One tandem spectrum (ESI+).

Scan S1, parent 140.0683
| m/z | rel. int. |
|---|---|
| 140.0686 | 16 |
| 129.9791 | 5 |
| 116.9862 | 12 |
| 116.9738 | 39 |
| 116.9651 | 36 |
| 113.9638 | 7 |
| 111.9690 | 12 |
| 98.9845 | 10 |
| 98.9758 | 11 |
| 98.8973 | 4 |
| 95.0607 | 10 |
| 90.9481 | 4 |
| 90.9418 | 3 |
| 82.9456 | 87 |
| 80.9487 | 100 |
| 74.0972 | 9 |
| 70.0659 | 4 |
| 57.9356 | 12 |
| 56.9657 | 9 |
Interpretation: Small ions: 95.0607 C5H7N2+. Retention time: 15 s.

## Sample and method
MS platform: Q Exactive
Study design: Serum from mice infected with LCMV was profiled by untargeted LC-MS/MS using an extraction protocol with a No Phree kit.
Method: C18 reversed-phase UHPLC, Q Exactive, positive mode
Run type: blank
Data set: Lab Serum Samples - No Phree Kit 020520
